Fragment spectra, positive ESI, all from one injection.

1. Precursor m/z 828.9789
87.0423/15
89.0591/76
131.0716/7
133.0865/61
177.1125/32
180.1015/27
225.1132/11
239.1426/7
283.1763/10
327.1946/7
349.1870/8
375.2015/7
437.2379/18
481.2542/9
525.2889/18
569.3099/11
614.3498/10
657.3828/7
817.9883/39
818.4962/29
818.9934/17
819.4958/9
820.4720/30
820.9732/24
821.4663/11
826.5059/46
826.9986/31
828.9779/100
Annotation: Small ions: 89.0591 C4H9O2+. Commonly read as 89.0591 (polyethylene glycol unit), though other structures fit. No formula scored well. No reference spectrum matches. Observed at 3.6 min.

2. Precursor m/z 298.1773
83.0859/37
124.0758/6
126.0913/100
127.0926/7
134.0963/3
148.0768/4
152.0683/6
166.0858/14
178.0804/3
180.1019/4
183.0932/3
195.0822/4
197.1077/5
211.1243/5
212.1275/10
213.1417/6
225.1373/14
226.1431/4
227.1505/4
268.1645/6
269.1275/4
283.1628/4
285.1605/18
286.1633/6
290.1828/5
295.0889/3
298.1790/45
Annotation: Small ions: 126.0913 C7H12NO+, 124.0758 C7H10NO+, 83.0859 C6H11+. No formula scored well. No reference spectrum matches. Observed at 3.7 min.

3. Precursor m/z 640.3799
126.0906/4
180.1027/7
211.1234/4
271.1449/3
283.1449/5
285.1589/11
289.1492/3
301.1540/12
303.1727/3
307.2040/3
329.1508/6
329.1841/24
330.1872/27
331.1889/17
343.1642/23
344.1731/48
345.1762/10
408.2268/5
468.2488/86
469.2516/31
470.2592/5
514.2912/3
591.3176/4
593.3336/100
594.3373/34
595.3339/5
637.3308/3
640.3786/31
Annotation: Likely formula C35H50N4O7 ([M+H]+, ion C35H51N4O7+). The selected precursor is its M+1 isotope peak. (p = 0.72). Observed at 3.8 min.

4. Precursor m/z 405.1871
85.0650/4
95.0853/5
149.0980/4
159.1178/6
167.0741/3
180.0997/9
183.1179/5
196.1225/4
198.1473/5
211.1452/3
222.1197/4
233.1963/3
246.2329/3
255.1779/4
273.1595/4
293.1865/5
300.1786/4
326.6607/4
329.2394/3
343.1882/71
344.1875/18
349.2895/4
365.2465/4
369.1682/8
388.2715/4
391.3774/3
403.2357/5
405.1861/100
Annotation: Likely formula C20H30O7 ([M+Na]+, ion C20H30NaO7+). (p = 0.71). Observed at 4.0 min.
Peaks:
  405.1861 C20H30NaO7+ precursor
  343.1882 C19H28NaO4+ (CH2O3 lost)
  293.1865 C19H26NaO+
  95.0853 C7H11+
  85.0650 C5H9O+

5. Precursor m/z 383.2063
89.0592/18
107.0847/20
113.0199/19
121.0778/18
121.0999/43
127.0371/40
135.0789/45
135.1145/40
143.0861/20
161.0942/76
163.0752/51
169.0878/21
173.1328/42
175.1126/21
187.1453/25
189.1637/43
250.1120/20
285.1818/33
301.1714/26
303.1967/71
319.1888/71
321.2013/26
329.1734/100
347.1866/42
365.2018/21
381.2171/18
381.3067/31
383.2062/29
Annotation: Ion formula probably C20H31O7+. Observed at 4.0 min.

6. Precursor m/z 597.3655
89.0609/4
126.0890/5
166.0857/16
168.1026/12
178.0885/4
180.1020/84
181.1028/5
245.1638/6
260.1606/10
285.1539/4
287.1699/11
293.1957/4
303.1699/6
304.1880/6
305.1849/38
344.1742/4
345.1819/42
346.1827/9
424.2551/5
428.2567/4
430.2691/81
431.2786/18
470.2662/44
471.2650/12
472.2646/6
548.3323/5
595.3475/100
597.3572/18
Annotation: Ion formula C33H49N4O6+; adduct and structure open. Likely class: Tetrapyrroles and derivatives. (p = 0.92). Observed at 4.3 min.
Peaks:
  597.3572 C33H49N4O6+ precursor
  471.2650 C30H35N2O3+
  430.2691 C24H36N3O4+
  305.1849 C17H25N2O3+
  303.1699 C17H23N2O3+
  287.1699 C12H23N4O4+
  285.1539 C12H21N4O4+
  260.1606 C11H22N3O4+
  245.1638 C15H21N2O+
  180.1020 C10H14NO2+
  166.0857 C9H12NO2+

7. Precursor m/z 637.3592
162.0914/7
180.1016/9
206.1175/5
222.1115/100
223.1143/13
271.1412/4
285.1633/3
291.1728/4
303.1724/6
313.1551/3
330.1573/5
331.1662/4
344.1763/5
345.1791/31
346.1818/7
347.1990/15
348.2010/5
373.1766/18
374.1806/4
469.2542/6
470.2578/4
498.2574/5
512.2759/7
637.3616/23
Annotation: Likely formula C35H48N4O7 ([M+H]+, ion C35H49N4O7+). (p = 0.74). Observed at 4.3 min.
Peaks:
  637.3616 C35H49N4O7+ precursor
  498.2574 C27H36N3O6+
  347.1990 C24H27O2+
  345.1791 C19H25N2O4+
  330.1573 C21H20N3O+
  303.1724 C22H23O+
  222.1115 C12H16NO3+
  206.1175 C12H16NO2+
  180.1016 C10H14NO2+
  162.0914 C10H12NO+

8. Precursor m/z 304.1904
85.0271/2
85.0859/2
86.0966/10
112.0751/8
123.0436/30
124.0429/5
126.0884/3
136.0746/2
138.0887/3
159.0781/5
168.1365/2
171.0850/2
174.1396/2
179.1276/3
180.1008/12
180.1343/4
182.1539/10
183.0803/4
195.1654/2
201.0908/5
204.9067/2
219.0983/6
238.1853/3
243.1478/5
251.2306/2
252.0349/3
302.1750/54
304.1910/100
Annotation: Ion formula C18H26NO3+; adduct and structure open. (p = 0.98). Observed at 4.3 min.
Peaks:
  304.1910 C18H26NO3+ precursor
  201.0908 C13H13O2+
  182.1539 C11H20NO+
  180.1008 C10H14NO2+
  136.0746 C8H10NO+
  123.0436 C7H7O2+
  112.0751 C6H10NO+
  86.0966 C5H12N+

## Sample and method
Source: Homo sapiens
Mass spectrometer: maXis impact HD
Study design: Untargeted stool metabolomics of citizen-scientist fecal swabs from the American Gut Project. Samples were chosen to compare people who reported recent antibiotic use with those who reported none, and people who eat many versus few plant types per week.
Extract: 90% ethanol-water
Method: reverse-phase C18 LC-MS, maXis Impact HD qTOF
Material: stool (fecal swab)
Study: American Gut Phase 1 - Metabolomics
